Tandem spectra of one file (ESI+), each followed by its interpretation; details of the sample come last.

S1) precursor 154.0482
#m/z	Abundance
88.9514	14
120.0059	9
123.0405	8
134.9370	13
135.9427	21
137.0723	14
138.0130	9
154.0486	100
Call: Best ion formula, uncertain: C7H8NO3+. This scan alone may not settle the call. Eluted at 93 s.

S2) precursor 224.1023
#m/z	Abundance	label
112.0482	23	C4H6N3O+
114.0639	6	C4H8N3O+
122.0601	4	C7H8NO+
149.0090	7
149.0594	6	C9H9O2+ (CH5N3O lost)
156.0607	7
164.0818	10
178.0815	13
178.9741	10
200.9610	6
206.0912	100	C10H12N3O2+ (H2O lost)
207.0706	10
207.0939	7
209.0368	6
Call: Best ion formula, uncertain: C10H14N3O3+. Eluted at 79 s.

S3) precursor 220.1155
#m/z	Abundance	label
90.0529	61	C3H8NO2+
103.0730	8	C5H11O2+
104.0727	6
113.0563	6
116.0342	8	C4H6NO3+
116.0685	6	C5H10NO2+
119.0499	6
137.0480	11
148.0733	8	C9H10NO+ (H8O4 lost)
174.1118	6	C8H16NO3+ (CH2O2 lost)
184.0970	35	C9H14NO3+ (2 H2O lost)
187.0990	9
189.1138	6
196.9147	6
202.1001	12
206.0905	7
209.0904	9
220.1143	100	C9H18NO5+ precursor
Call: Likely formula C9H17NO5 ([M+H]+, ion C9H18NO5+). Eluted at 130 s.
Ranked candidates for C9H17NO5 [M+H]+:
  pantothenic acid, CC(C)(CO)C(O)C(=O)NCCC(=O)O 0.33
  not listed 0.67

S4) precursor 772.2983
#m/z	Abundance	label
124.0391	16	C6H6NO2+
126.0607	13
138.0525	47	C7H8NO2+
139.0548	16
168.0645	12	C8H10NO3+
186.0744	29	C8H12NO4+
187.0763	9
209.0864	9
245.0672	8	C16H9N2O+
263.0168	8	C12H7O7+
276.1041	100
294.1140	11	C11H20NO8+
312.1503	8
411.1717	10	C19H27N2O8+
479.1875	58	C19H31N2O12+
480.1893	28
481.2074	9
490.5607	11
497.1887	9
497.2291	10
536.2322	8	C23H38NO13+
605.0837	14
620.4937	8
664.2545	9
754.2773	20	C30H48N3O19+ (H2O lost)
754.3204	11
755.2950	9
772.3060	12
Call: Best ion formula, uncertain: C30H50N3O20+. This scan alone may not settle the call. Eluted at 134 s.
Ranked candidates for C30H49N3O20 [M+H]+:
  CC(=O)NC1C(OC2C(CO)OC(O)C(NC(C)=O)C2OC(C)C(=O)O)OC(CO)C(OC2OC(CO)C(O)C(OC(C)C(=O)O)C2NC(C)=O)C1O 0.25
  not listed 0.75

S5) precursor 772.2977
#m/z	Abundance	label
126.0546	16	C6H8NO2+
138.0542	35	C7H8NO2+
168.0638	51	C8H10NO3+
182.0606	7
186.0737	42	C8H12NO4+
187.0757	18
276.0496	7	C13H10NO6+
276.1068	100	C11H18NO7+
277.0652	8
277.1139	22
279.0580	10	C12H11N2O6+
291.0751	8
334.0446	8
382.1769	8
389.1569	7	C21H25O7+
397.1076	7
402.1061	8
411.1353	9
479.1883	58	C17H35O15+
480.1873	15	C16H34NO15+
481.1843	17
555.0792	7	C19H23O19+
644.0098	10
658.6577	7
670.0786	10
716.9955	7
754.2857	22	C30H48N3O19+ (H2O lost)
756.3074	9
Call: Likely formula C30H49N3O20 ([M+H]+, ion C30H50N3O20+). Class: Organooxygen compounds. Eluted at 134 s.
Ranked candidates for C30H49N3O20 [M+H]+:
  CC(=O)NC1C(OC2C(CO)OC(O)C(NC(C)=O)C2OC(C)C(=O)O)OC(CO)C(OC2OC(CO)C(O)C(OC(C)C(=O)O)C2NC(C)=O)C1O 0.30
  not listed 0.70

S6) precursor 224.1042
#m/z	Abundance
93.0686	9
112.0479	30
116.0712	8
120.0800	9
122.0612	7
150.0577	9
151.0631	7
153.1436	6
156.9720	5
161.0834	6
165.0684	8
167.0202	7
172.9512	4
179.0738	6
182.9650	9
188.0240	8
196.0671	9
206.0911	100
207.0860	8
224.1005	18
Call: Neutral losses: H2O to 206.0911. By mass alone: 120.0800 C8H10N+, 116.0712 C5H10NO2+. Formula candidates: C8H19NO4P+, score 0.47; C10H14N3O3+, score 0.36. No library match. Eluted at 82 s.

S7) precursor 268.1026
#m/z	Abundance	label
119.0342	3
136.0599	100
137.0439	11	C5H5N4O+
137.0607	6
193.0957	2
196.0211	2
201.0397	3
249.0733	3
268.1026	34	C10H14N5O4+ precursor
Call: [M+H]+ of C10H13N5O4, probably Adenosine, Nc1ncnc2c1ncn2C1OC(CO)C(O)C1O. Class: Purine nucleosides. Eluted at 60 s.
Ranked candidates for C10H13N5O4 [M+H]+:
  Adenosine, Nc1ncnc2c1ncn2C1OC(CO)C(O)C1O 0.90
  not listed 0.10

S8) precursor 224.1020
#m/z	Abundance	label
88.0761	6	C4H10NO+
112.0497	14	C4H6N3O+
113.0499	5
114.0654	10	C4H8N3O+
120.0589	6
142.0778	5
163.0813	3
163.1452	6
169.1023	7
172.9293	4
179.1185	5
206.0916	100	C10H12N3O2+ (H2O lost)
224.0992	35	C10H14N3O3+ precursor
Call: Best ion formula, uncertain: C10H14N3O3+. The call may need more than this one scan. Eluted at 78 s.

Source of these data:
Source: Homo sapiens
Acquired on: maXis
Preparation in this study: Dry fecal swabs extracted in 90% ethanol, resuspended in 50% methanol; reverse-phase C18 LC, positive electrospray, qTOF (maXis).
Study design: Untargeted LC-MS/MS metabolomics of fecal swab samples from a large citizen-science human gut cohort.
Material: feces
Clinical group: healthy
Extract: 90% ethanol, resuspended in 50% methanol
Study: AmericanGut3K dataset
